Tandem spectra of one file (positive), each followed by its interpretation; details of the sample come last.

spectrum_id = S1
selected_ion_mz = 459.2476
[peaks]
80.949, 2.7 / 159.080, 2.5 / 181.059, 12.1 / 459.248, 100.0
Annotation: Tentative composition C21H41NaO7P+. Another ion of the same compound would help confirm this. Observed at 353 s.

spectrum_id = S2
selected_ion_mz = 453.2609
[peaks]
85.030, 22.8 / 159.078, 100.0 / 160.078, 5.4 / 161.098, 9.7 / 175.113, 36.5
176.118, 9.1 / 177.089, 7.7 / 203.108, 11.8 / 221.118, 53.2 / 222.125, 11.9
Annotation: Candidate ion formulas, none certain: C23H37N2O7+ 0.24. Low-mass fragments fit 85.030 C4H5O2+. Observed at 331 s.

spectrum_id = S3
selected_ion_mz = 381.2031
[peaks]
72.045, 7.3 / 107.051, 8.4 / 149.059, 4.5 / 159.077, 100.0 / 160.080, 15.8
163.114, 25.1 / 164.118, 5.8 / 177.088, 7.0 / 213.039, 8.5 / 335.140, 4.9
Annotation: C19H29N2O6+; most likely C19H28N2O6 as [M+H]+. No structure assigned. Observed at 353 s.
Peaks: 72.045: C3H6NO+ | 107.051: C7H7O+ | 149.059: C9H9O2+ | 159.077: C6H11N2O3+ | 163.114: C11H15O+ | 177.088: C6H13N2O4+ | 213.039: C9H9O6+

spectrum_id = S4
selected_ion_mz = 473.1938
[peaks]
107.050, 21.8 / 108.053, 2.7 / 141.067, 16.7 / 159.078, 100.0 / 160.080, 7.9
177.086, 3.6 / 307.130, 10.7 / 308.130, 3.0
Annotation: C24H29N2O8+; most likely C24H28N2O8 as [M+H]+. No structure assigned. Observed at 501 s.
Possible structures for C24H28N2O8 [M+H]+ (probability): O=C(CCc1ccc(O)cc1)OCCNC(=O)C(=O)NCCOC(=O)CCc1ccc(O)cc1 (in silico), p=0.20 | other, p=0.80
Peaks: 107.050: C7H7O+ | 141.067: C6H9N2O2+ | 159.078: C6H11N2O3+

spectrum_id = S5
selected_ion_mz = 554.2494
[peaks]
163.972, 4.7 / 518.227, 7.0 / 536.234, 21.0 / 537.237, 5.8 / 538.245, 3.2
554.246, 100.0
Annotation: Neutral losses: H2O to 536.234, 2 H2O to 518.227. Observed at 271 s.

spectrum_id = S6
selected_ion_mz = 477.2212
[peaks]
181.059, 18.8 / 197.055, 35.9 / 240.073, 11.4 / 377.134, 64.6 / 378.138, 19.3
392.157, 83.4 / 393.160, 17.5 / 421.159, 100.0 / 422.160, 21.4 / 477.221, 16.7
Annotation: Candidate ion formulas, none certain: C22H34N2NaO8+ 0.16. Neutral losses: C4H8 to 421.159. Observed at 329 s.

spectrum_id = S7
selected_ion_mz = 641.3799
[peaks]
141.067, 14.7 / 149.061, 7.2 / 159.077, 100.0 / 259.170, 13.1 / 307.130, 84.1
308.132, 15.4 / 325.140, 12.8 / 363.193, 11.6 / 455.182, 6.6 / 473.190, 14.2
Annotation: C36H53N2O8+; most likely C36H52N2O8 as [M+H]+. No structure assigned. Observed at 503 s.
Peaks: 141.067: C6H9N2O2+ | 149.061: C9H9O2+ | 159.077: C6H11N2O3+ | 259.170: C17H23O2+ | 307.130: C15H19N2O5+ | 455.182: C24H27N2O7+ | 473.190: C24H29N2O8+

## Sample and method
Acquired on: maXis
Study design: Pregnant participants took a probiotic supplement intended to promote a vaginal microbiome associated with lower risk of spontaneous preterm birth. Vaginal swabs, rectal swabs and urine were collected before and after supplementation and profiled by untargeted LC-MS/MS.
Sample: run type: blank; method: C18 RP-UHPLC, positive, Bruker maXis Impact
Title: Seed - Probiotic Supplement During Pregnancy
